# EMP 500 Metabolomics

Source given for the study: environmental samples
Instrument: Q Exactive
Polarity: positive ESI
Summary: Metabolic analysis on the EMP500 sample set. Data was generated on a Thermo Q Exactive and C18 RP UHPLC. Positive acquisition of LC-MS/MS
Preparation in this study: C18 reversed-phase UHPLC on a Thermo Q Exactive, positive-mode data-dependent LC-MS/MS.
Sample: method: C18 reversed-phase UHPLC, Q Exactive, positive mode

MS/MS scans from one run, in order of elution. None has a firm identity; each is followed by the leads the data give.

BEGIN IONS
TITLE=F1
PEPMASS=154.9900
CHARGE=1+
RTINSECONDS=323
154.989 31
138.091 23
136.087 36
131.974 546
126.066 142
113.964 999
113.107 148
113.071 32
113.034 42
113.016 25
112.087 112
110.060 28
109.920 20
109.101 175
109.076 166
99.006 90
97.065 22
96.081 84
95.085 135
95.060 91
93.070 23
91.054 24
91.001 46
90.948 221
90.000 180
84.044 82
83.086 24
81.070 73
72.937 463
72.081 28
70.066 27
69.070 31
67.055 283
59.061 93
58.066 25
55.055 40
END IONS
Probably not a sample metabolite as such: iron adduct ion, FeC4H7N2O+.

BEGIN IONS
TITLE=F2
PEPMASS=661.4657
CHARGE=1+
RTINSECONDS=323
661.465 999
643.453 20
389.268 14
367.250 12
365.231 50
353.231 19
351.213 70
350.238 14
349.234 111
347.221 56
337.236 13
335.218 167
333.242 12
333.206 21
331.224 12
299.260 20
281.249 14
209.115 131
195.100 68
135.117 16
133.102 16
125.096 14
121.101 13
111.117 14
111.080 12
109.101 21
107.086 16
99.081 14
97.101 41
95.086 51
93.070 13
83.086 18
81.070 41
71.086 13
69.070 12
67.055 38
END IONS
Small ions: 135.117 C10H15+, 133.102 C10H13+, 125.096 C8H13O+, 121.101 C9H13+, 111.117 C8H15+, 109.101 C8H13+, 107.086 C8H11+, 99.081 C6H11O+, 97.101 C7H13+, 95.086 C7H11+, 93.070 C7H9+, 83.086 C6H11+, 81.070 C6H9+, 71.086 C5H11+, 69.070 C5H9+, 67.055 C5H7+.

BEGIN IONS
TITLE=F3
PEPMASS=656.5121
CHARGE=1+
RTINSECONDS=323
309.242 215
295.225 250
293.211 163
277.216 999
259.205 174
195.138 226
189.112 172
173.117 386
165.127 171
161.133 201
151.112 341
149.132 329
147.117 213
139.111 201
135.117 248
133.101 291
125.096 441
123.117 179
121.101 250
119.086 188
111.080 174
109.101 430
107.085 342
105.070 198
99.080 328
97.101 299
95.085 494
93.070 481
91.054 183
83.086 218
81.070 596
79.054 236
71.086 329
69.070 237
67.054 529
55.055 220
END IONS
Small ions: 161.133 C12H17+, 149.132 C11H17+, 147.117 C11H15+, 135.117 C10H15+, 133.101 C10H13+, 123.117 C9H15+, 121.101 C9H13+, 119.086 C9H11+, 109.101 C8H13+, 107.085 C8H11+, 105.070 C8H9+, 97.101 C7H13+, 95.085 C7H11+, 93.070 C7H9+, 91.054 C7H7+, 83.086 C6H11+, 81.070 C6H9+, 79.054 C6H7+, 71.086 C5H11+, 69.070 C5H9+, 67.054 C5H7+, 55.055 C4H7+. Tentative formulas, best first: C37H70NO8+, score 0.16.

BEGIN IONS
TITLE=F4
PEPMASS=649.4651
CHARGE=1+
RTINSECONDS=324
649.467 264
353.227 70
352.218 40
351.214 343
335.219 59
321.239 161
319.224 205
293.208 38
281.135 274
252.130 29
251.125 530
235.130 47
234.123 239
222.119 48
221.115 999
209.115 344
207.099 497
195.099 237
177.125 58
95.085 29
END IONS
Tentative formulas, best first: C36H66NaO8+, score 0.15.

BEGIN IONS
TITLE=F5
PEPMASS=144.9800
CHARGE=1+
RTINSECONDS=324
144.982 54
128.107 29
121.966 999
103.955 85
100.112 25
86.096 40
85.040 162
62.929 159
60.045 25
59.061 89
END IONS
Reads as inorganic or metal-containing ion. A better scan would help confirm this.

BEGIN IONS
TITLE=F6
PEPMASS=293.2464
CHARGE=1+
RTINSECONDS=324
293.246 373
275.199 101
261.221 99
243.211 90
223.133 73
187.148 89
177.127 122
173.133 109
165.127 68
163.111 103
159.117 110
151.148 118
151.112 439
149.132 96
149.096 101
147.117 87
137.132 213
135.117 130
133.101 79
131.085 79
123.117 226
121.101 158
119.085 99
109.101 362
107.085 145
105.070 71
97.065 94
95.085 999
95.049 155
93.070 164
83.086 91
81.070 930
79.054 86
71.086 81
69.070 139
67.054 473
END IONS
A weak lead: FA 18:3 methyl ester, C19H32O2, [M+H]+.
Assigned peaks: 67.054 = C5H7+; 69.070 = C5H9+; 71.086 = C5H11+; 79.054 = C6H7+; 81.070 = C6H9+; 83.086 = C6H11+; 93.070 = C7H9+; 95.049 = C6H7O+ (C13H26O lost); 95.085 = C7H11+ (C12H22O2 lost); 97.065 = C6H9O+ (C13H24O lost); 105.070 = C8H9+ (C11H24O2 lost); 107.085 = C8H11+ (C11H22O2 lost); 109.101 = C8H13+ (C11H20O2 lost); 119.085 = C9H11+ (C10H22O2 lost); 121.101 = C9H13+ (C10H20O2 lost); 123.117 = C9H15+ (C10H18O2 lost); 131.085 = C10H11+ (C9H22O2 lost); 133.101 = C10H13+ (C9H20O2 lost); 135.117 = C10H15+ (C9H18O2 lost); 137.132 = C10H17+ (C9H16O2 lost); 147.117 = C11H15+ (C8H18O2 lost); 149.096 = C10H13O+ (C9H20O lost); 149.132 = C11H17+ (C8H16O2 lost); 151.112 = C10H15O+ (C9H18O lost); 151.148 = C11H19+ (C8H14O2 lost); 159.117 = C12H15+ (C7H18O2 lost); 163.111 = C11H15O+ (C8H18O lost); 165.127 = C11H17O+ (C8H16O lost); 177.127 = C12H17O+ (C7H16O lost); 243.211 = C18H27+ (CH6O2 lost); 261.221 = C18H29O+ (CH4O lost); 293.246 = C19H33O2+ precursor

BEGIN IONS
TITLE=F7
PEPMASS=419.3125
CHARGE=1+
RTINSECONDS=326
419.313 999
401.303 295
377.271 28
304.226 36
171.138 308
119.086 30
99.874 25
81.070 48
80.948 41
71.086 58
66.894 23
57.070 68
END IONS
C24H44NaO4+; most likely C24H44O4 as [M+Na]+. No structure assigned. A better scan would help confirm this.
Assigned peaks: 57.070 = C4H9+; 71.086 = C5H11+; 81.070 = C6H9+; 119.086 = C9H11+; 171.138 = C10H19O2+; 401.303 = C24H42NaO3+ (H2O lost); 419.313 = C24H44NaO4+ precursor

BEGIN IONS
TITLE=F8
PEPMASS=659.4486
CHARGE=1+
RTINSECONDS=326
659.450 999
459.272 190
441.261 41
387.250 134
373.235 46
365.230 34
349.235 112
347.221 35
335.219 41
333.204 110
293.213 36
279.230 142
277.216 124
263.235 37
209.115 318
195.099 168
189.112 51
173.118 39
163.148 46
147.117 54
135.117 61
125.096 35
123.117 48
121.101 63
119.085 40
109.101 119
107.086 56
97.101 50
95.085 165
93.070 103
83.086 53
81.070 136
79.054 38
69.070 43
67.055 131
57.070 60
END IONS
C37H64NaO8+; most likely C37H64O8 as [M+Na]+. No structure assigned. Another ion of the same compound would help confirm this.
Assigned peaks: 57.070 = C4H9+; 67.055 = C5H7+; 69.070 = C5H9+; 79.054 = C6H7+; 81.070 = C6H9+; 83.086 = C6H11+; 93.070 = C7H9+; 95.085 = C7H11+; 97.101 = C7H13+; 107.086 = C8H11+; 109.101 = C8H13+; 119.085 = C9H11+; 121.101 = C9H13+; 123.117 = C9H15+; 125.096 = C8H13O+; 135.117 = C10H15+; 147.117 = C11H15+; 163.148 = C12H19+; 173.118 = C9H17O3+; 189.112 = C9H17O4+; 195.099 = C9H16NaO3+; 209.115 = C10H18NaO3+; 263.235 = C16H32NaO+; 277.216 = C18H29O2+; 293.213 = C18H29O3+; 333.204 = C18H30NaO4+; 335.219 = C18H32NaO4+; 347.221 = C21H31O4+; 349.235 = C19H34NaO4+; 373.235 = C21H34NaO4+; 387.250 = C22H36NaO4+; 441.261 = C25H38NaO5+; 459.272 = C25H40NaO6+; 659.450 = C37H64NaO8+ precursor

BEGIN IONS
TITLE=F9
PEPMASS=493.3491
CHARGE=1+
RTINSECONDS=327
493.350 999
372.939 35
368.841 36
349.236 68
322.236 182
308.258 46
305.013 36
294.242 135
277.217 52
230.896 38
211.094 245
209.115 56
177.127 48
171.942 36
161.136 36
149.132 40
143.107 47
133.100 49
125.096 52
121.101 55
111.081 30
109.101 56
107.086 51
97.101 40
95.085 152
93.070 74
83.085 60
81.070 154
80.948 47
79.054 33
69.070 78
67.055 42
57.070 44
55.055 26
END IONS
C27H50NaO6+; most likely C27H50O6 as [M+Na]+. No structure assigned. A better scan would help confirm this.
Assigned peaks: 55.055 = C4H7+; 57.070 = C4H9+; 67.055 = C5H7+; 69.070 = C5H9+; 79.054 = C6H7+; 81.070 = C6H9+; 83.085 = C6H11+; 93.070 = C7H9+; 95.085 = C7H11+; 97.101 = C7H13+; 107.086 = C8H11+; 109.101 = C8H13+; 111.081 = C7H11O+; 121.101 = C9H13+; 125.096 = C8H13O+; 133.100 = C10H13+; 143.107 = C8H15O2+; 149.132 = C11H17+; 177.127 = C12H17O+; 209.115 = C10H18NaO3+; 211.094 = C9H16NaO4+; 277.217 = C18H29O2+; 349.236 = C19H34NaO4+ (C8H16O2 lost); 493.350 = C27H50NaO6+ precursor
Ranked candidates for C27H50O6 [M+Na]+: 12-(8-carboxyoctanoyloxy)octadecanoic acid, CCCCCCC(CCCCCCCCCCC(=O)O)OC(=O)CCCCCCCC(=O)O (0.19); other (0.81)

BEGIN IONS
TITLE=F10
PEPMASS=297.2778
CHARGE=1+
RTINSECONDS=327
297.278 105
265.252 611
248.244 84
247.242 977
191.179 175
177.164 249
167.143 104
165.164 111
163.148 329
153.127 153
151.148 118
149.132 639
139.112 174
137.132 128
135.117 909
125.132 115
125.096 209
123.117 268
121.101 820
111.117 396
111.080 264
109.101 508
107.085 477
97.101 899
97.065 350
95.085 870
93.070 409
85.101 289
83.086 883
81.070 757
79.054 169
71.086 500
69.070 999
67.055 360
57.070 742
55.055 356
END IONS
A weak lead: FA 18:1 methyl ester, C19H36O2, [M+H]+.
Assigned peaks: 55.055 = C4H7+; 57.070 = C4H9+; 67.055 = C5H7+; 69.070 = C5H9+; 71.086 = C5H11+; 79.054 = C6H7+; 81.070 = C6H9+; 83.086 = C6H11+; 85.101 = C6H13+; 93.070 = C7H9+; 95.085 = C7H11+; 97.065 = C6H9O+; 97.101 = C7H13+; 107.085 = C8H11+ (C11H26O2 lost); 109.101 = C8H13+ (C11H24O2 lost); 111.080 = C7H11O+ (C12H26O lost); 111.117 = C8H15+ (C11H22O2 lost); 121.101 = C9H13+ (C10H24O2 lost); 123.117 = C9H15+ (C10H22O2 lost); 125.096 = C8H13O+ (C11H24O lost); 125.132 = C9H17+ (C10H20O2 lost); 135.117 = C10H15+ (C9H22O2 lost); 137.132 = C10H17+ (C9H20O2 lost); 139.112 = C9H15O+ (C10H22O lost); 149.132 = C11H17+ (C8H20O2 lost); 151.148 = C11H19+ (C8H18O2 lost); 153.127 = C10H17O+ (C9H20O lost); 163.148 = C12H19+ (C7H18O2 lost); 165.164 = C12H21+ (C7H16O2 lost); 167.143 = C11H19O+ (C8H18O lost); 247.242 = C18H31+ (CH6O2 lost); 265.252 = C18H33O+ (CH4O lost); 297.278 = C19H37O2+ precursor

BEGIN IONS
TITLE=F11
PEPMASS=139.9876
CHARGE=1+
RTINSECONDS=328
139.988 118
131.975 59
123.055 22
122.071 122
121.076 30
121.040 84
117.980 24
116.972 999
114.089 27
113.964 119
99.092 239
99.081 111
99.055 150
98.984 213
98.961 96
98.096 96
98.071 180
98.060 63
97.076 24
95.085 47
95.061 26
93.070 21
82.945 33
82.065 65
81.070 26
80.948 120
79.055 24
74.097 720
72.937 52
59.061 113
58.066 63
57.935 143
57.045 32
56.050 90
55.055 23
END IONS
Reads as inorganic or metal-containing ion. A better scan would help confirm this.

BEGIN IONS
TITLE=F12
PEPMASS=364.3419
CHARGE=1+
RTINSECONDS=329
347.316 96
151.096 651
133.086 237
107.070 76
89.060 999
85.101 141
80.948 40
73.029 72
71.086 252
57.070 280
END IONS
Likely 2-[2-(2-tetradecoxyethoxy)ethoxy]ethanol, CCCCCCCCCCCCCCOCCOCCOCCO or a close isomer (C20H42O4, [M+NH4]+). Class: Organooxygen compounds.
Assigned peaks: 57.070 = C4H9+; 71.086 = C5H11+; 73.029 = C3H5O2+; 85.101 = C6H13+; 107.070 = C4H11O3+; 151.096 = C6H15O4+; 347.316 = C20H43O4+ (NH3 lost)
Ranked candidates for C20H42O4 [M+NH4]+: 2-[2-(2-tetradecoxyethoxy)ethoxy]ethanol, CCCCCCCCCCCCCCOCCOCCOCCO (0.71); other (0.29)

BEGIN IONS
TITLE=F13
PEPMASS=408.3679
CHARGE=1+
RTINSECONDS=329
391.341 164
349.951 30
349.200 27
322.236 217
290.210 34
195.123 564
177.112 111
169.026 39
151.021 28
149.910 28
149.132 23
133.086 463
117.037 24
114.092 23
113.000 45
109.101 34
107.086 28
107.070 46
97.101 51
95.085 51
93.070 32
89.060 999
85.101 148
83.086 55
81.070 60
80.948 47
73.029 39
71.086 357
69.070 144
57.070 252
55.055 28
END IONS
[M+NH4]+ of C22H46O5; a weak lead is 2-[2-[2-(2-tetradecoxyethoxy)ethoxy]ethoxy]ethanol, CCCCCCCCCCCCCCOCCOCCOCCOCCO or something close to it. Class: Organooxygen compounds.
Assigned peaks: 57.070 = C4H9+; 69.070 = C5H9+; 71.086 = C5H11+; 81.070 = C6H9+; 83.086 = C6H11+; 85.101 = C6H13+; 95.085 = C7H11+; 97.101 = C7H13+; 107.070 = C4H11O3+; 195.123 = C8H19O5+; 391.341 = C22H47O5+ (NH3 lost)
Ranked candidates for C22H46O5 [M+NH4]+: 2-[2-[2-(2-tetradecoxyethoxy)ethoxy]ethoxy]ethanol, CCCCCCCCCCCCCCOCCOCCOCCOCCO (0.67); other (0.33)

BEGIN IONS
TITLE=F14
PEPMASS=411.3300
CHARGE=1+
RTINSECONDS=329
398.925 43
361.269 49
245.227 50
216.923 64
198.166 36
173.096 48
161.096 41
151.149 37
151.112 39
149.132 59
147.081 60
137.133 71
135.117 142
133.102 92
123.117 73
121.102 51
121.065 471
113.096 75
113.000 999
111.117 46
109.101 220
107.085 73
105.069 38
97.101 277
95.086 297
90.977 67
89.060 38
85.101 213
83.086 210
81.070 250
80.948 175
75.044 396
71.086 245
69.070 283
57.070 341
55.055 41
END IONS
Small ions: 149.132 C11H17+, 137.133 C10H17+, 135.117 C10H15+, 133.102 C10H13+, 123.117 C9H15+, 121.102 C9H13+, 121.065 C8H9O+, 109.101 C8H13+, 107.085 C8H11+, 97.101 C7H13+, 95.086 C7H11+, 85.101 C6H13+, 83.086 C6H11+, 81.070 C6H9+, 75.044 C3H7O2+, 71.086 C5H11+, 69.070 C5H9+, 57.070 C4H9+.

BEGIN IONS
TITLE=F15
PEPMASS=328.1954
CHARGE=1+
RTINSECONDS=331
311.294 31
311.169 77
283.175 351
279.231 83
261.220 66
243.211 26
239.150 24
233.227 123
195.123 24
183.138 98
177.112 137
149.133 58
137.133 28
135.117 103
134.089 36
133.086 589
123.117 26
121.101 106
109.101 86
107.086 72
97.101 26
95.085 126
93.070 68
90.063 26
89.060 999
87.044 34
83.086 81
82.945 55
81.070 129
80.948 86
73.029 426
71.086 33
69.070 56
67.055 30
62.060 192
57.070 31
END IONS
[M+NH4]+ of C13H26O8; best candidate, uncertain: O=COCCOCCOCCOCCOCCOCCO. Class: Carboxylic acids and derivatives. A better scan would help confirm this.
Assigned peaks: 69.070 = C5H9+; 73.029 = C3H5O2+; 81.070 = C6H9+; 83.086 = C6H11+; 89.060 = C4H9O2+; 93.070 = C7H9+; 95.085 = C7H11+; 107.086 = C8H11+; 109.101 = C8H13+; 121.101 = C9H13+; 133.086 = C6H13O3+ (C7H17NO5 lost); 135.117 = C10H15+ (C3H15NO8 lost); 149.133 = C11H17+ (C2H13NO8 lost); 177.112 = C8H17O4+ (C5H13NO4 lost); 183.138 = C11H19O2+ (C2H11NO6 lost); 283.175 = C12H27O7+ (CH3NO lost); 311.169 = C13H27O8+ (NH3 lost)
Ranked candidates for C13H26O8 [M+NH4]+: O=COCCOCCOCCOCCOCCOCCO (0.67); other (0.33)

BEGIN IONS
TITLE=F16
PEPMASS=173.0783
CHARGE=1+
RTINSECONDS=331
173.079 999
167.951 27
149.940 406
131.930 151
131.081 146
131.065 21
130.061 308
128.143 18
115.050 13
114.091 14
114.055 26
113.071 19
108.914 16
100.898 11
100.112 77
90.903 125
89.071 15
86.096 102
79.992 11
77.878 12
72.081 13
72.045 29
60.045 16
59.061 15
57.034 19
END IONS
Small ions: 131.081 C5H11N2O2+, 114.055 C5H8NO2+.
